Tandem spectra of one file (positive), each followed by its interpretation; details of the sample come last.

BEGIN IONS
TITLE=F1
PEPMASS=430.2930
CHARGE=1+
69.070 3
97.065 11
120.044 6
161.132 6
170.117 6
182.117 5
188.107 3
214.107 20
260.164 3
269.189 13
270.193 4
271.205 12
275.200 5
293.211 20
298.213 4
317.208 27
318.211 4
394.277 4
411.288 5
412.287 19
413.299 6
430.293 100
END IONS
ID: Ion C24H41NNaO4+, likely [M+Na]+ of C24H41NO4; structure open. Likely class: Carboxylic acids and derivatives. Another ion of the same compound would help confirm this. Observed at 6.8 min.
Annotated peaks: m/z 430.293 C24H41NNaO4+ (precursor); m/z 317.208 C18H30NaO3+; m/z 298.213 C18H29NNaO+; m/z 293.211 C18H29O3+; m/z 275.200 C18H27O2+; m/z 271.205 C19H27O+; m/z 260.164 C16H22NO2+; m/z 214.107 C10H16NO4+; m/z 188.107 C12H14NO+; m/z 182.117 C10H16NO2+; m/z 170.117 C9H16NO2+; m/z 161.132 C12H17+; m/z 120.044 C7H6NO+; m/z 97.065 C6H9O+; m/z 69.070 C5H9+

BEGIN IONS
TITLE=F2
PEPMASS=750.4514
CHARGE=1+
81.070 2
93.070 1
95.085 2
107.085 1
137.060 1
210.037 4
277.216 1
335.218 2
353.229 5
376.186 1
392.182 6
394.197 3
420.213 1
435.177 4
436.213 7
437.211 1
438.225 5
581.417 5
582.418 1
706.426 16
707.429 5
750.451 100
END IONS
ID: By mass alone: 137.060 C8H9O2+, 107.085 C8H11+, 95.085 C7H11+, 93.070 C7H9+, 81.070 C6H9+. Observed at 6.9 min.

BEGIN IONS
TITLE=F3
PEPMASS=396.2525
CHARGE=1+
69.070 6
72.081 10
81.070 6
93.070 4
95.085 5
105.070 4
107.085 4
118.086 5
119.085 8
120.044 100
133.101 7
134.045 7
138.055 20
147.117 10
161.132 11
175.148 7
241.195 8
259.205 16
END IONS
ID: Ion C25H34NO3+, likely [M+H]+ of C25H33NO3; structure open. Observed at 6.9 min.
Annotated peaks: m/z 259.205 C18H27O+; m/z 241.195 C18H25+; m/z 175.148 C13H19+; m/z 161.132 C12H17+; m/z 147.117 C11H15+; m/z 138.055 C7H8NO2+; m/z 120.044 C7H6NO+; m/z 119.085 C9H11+; m/z 118.086 C5H12NO2+; m/z 107.085 C8H11+; m/z 105.070 C8H9+; m/z 95.085 C7H11+; m/z 93.070 C7H9+; m/z 81.070 C6H9+; m/z 72.081 C4H10N+; m/z 69.070 C5H9+

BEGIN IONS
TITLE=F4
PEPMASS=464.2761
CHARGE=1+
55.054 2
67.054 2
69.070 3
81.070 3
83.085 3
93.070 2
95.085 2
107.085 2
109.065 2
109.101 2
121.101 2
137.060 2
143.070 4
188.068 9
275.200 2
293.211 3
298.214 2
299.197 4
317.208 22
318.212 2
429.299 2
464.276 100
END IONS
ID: Ion C27H39NNaO4+, likely [M+Na]+ of C27H39NO4; structure open. Another ion of the same compound would help confirm this. Observed at 6.9 min.
Annotated peaks: m/z 464.276 C27H39NNaO4+ (precursor); m/z 317.208 C18H30NaO3+; m/z 299.197 C18H28NaO2+; m/z 298.214 C18H29NNaO+; m/z 293.211 C18H29O3+; m/z 275.200 C18H27O2+; m/z 188.068 C9H11NNaO2+; m/z 143.070 C7H11O3+; m/z 137.060 C8H9O2+; m/z 109.101 C8H13+; m/z 109.065 C7H9O+; m/z 107.085 C8H11+; m/z 95.085 C7H11+; m/z 93.070 C7H9+; m/z 83.085 C6H11+; m/z 81.070 C6H9+; m/z 69.070 C5H9+; m/z 67.054 C5H7+; m/z 55.054 C4H7+

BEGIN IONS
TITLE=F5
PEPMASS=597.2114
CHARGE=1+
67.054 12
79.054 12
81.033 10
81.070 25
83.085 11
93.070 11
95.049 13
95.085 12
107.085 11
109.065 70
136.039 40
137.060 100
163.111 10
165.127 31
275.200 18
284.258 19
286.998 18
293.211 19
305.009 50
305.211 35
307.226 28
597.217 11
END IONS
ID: By mass alone: 165.127 C11H17O+, 163.111 C11H15O+, 137.060 C8H9O2+, 109.065 C7H9O+, 107.085 C8H11+, 95.085 C7H11+, 95.049 C6H7O+, 93.070 C7H9+, 83.085 C6H11+, 81.070 C6H9+, 81.033 C5H5O+, 79.054 C6H7+, 67.054 C5H7+. Formula candidates: C23H37N2O16+ (score 0.43, explains 100%). Observed at 7.0 min.

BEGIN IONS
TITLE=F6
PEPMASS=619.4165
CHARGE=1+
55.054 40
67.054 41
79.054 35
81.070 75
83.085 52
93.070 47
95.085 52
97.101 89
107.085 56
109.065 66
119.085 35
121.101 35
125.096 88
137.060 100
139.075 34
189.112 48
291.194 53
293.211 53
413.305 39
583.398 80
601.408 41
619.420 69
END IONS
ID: Ion C36H59O8+, likely [M+H]+ of C36H58O8; structure open. Observed at 7.0 min.
Annotated peaks: m/z 619.420 C36H59O8+ (precursor); m/z 601.408 C36H57O7+ loss of H2O; m/z 583.398 C36H55O6+ loss of 2 H2O; m/z 413.305 C27H41O3+; m/z 293.211 C18H29O3+; m/z 291.194 C18H27O3+; m/z 189.112 C9H17O4+; m/z 139.075 C8H11O2+; m/z 137.060 C8H9O2+; m/z 125.096 C8H13O+; m/z 119.085 C9H11+; m/z 109.065 C7H9O+; m/z 107.085 C8H11+; m/z 97.101 C7H13+; m/z 95.085 C7H11+; m/z 93.070 C7H9+; m/z 83.085 C6H11+; m/z 81.070 C6H9+; m/z 79.054 C6H7+; m/z 67.054 C5H7+; m/z 55.054 C4H7+

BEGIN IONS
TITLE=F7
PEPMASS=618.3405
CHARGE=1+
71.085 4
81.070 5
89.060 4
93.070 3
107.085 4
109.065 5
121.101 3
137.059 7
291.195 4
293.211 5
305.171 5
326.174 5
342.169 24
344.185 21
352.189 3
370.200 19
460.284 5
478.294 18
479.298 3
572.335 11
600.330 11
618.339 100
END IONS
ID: Precursor loses H2O to 600.330, CH2O2 to 572.335. By mass alone: 137.059 C8H9O2+, 109.065 C7H9O+, 107.085 C8H11+, 93.070 C7H9+, 89.060 C4H9O2+, 81.070 C6H9+, 71.085 C5H11+. Formula candidates: C35H49NNaO7+ (score 0.11, explains 100%). Observed at 7.0 min.

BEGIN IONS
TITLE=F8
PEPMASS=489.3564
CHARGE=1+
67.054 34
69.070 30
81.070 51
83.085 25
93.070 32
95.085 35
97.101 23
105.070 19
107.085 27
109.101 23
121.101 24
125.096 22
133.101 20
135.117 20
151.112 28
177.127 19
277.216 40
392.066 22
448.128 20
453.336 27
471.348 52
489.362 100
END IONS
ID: Precursor loses 2 H2O to 453.336. By mass alone: 151.112 C10H15O+, 135.117 C10H15+, 125.096 C8H13O+, 109.101 C8H13+, 107.085 C8H11+, 105.070 C8H9+, 97.101 C7H13+, 95.085 C7H11+, 93.070 C7H9+, 83.085 C6H11+, 81.070 C6H9+, 69.070 C5H9+, 67.054 C5H7+. Observed at 7.2 min.

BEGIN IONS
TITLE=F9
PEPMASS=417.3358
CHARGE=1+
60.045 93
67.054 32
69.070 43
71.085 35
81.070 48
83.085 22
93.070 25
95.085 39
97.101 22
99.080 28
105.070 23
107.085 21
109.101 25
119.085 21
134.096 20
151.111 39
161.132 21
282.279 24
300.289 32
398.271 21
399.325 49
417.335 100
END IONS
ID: The ion is C27H45O3+. Observed at 7.2 min.
Annotated peaks: m/z 417.335 C27H45O3+ (precursor); m/z 399.325 C27H43O2+ loss of H2O; m/z 161.132 C12H17+; m/z 151.111 C10H15O+; m/z 119.085 C9H11+; m/z 109.101 C8H13+; m/z 107.085 C8H11+; m/z 105.070 C8H9+; m/z 99.080 C6H11O+; m/z 97.101 C7H13+; m/z 95.085 C7H11+; m/z 93.070 C7H9+; m/z 83.085 C6H11+; m/z 81.070 C6H9+; m/z 71.085 C5H11+; m/z 69.070 C5H9+; m/z 67.054 C5H7+

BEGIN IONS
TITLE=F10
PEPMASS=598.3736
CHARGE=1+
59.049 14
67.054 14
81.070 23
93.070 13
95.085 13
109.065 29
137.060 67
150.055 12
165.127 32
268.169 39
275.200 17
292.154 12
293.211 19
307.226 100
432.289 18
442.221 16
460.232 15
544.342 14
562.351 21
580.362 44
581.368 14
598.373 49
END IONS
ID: Precursor loses 3 H2O to 544.342. Formula candidates: C35H52NO7+ (score 0.78, explains 100%). If C35H52NO7+: fragment formulas: 580.362 C35H50NO6+, 562.351 C35H48NO5+, 544.342 C35H46NO4+, 460.232 C25H34NO7+, 442.221 C25H32NO6+, 432.289 C29H38NO2+, 307.226 C19H31O3+, 293.211 C18H29O3+, 292.154 C16H22NO4+, 275.200 C18H27O2+, 268.169 C18H22NO+, 165.127 C11H17O+, 150.055 C8H8NO2+, 137.060 C8H9O2+, 109.065 C7H9O+, 95.085 C7H11+, 93.070 C7H9+, 81.070 C6H9+, 67.054 C5H7+, 59.049 C3H7O+. Observed at 7.3 min.

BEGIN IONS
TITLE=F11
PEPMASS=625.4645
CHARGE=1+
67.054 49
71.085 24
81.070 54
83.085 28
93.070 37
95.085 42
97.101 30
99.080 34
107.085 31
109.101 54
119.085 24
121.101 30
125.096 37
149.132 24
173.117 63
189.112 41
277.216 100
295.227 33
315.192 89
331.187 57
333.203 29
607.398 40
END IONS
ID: Tentative composition C36H65O8+. Another ion of the same compound would help confirm this. Observed at 7.3 min.
Annotated peaks: m/z 295.227 C18H31O3+; m/z 277.216 C18H29O2+; m/z 189.112 C9H17O4+; m/z 173.117 C9H17O3+; m/z 149.132 C11H17+; m/z 125.096 C8H13O+; m/z 119.085 C9H11+; m/z 109.101 C8H13+; m/z 107.085 C8H11+; m/z 99.080 C6H11O+; m/z 97.101 C7H13+; m/z 95.085 C7H11+; m/z 93.070 C7H9+; m/z 83.085 C6H11+; m/z 81.070 C6H9+; m/z 71.085 C5H11+; m/z 67.054 C5H7+

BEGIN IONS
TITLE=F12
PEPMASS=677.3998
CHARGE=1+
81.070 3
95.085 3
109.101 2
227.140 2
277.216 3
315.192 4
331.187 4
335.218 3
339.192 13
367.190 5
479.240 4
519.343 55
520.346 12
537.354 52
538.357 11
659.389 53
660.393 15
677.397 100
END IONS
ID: Precursor loses H2O to 659.389. By mass alone: 81.070 C6H9+. Observed at 7.3 min.

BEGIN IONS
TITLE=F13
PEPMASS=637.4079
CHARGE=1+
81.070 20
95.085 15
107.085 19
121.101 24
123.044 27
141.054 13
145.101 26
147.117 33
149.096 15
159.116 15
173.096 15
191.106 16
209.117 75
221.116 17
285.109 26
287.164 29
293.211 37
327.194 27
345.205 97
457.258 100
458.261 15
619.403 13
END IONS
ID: Formula candidates: C39H57O7+ (score 0.73, explains 92%). The first would be C39H56O7 as [M+H]+. If C39H57O7+: main product ions: 457.258 C27H37O6+, 345.205 C21H29O4+, 327.194 C21H27O3+, 293.211 C18H29O3+, 287.164 C18H23O3+, 221.116 C13H17O3+, 209.117 C12H17O3+, 191.106 C12H15O2+, 173.096 C12H13O+, 159.116 C12H15+, 149.096 C10H13O+, 147.117 C11H15+, 145.101 C11H13+, 141.054 C7H9O3+, 123.044 C7H7O2+, 107.085 C8H11+, 95.085 C7H11+, 81.070 C6H9+. Observed at 7.3 min.

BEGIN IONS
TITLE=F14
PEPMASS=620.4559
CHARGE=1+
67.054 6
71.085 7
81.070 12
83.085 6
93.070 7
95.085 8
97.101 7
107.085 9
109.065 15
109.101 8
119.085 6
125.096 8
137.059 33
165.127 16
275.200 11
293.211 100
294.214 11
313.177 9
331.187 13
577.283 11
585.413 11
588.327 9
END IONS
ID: By mass alone: 165.127 C11H17O+, 137.059 C8H9O2+, 125.096 C8H13O+, 119.085 C9H11+, 109.101 C8H13+, 109.065 C7H9O+, 107.085 C8H11+, 97.101 C7H13+, 95.085 C7H11+, 93.070 C7H9+, 83.085 C6H11+, 81.070 C6H9+, 71.085 C5H11+, 67.054 C5H7+. Observed at 7.4 min.

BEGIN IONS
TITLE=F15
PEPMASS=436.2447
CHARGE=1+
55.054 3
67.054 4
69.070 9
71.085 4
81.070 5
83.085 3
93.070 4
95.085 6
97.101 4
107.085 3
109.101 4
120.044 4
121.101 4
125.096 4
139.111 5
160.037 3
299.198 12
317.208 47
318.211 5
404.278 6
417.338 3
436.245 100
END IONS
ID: By mass alone: 139.111 C9H15O+, 125.096 C8H13O+, 109.101 C8H13+, 107.085 C8H11+, 97.101 C7H13+, 95.085 C7H11+, 93.070 C7H9+, 83.085 C6H11+, 81.070 C6H9+, 71.085 C5H11+, 69.070 C5H9+, 67.054 C5H7+, 55.054 C4H7+. Observed at 7.4 min.

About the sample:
Source: Alternaria
MS platform: Q Exactive
This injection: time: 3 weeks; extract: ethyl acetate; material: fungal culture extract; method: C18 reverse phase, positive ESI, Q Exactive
Study: Chemical and Genetic Fungal Diversity
Repository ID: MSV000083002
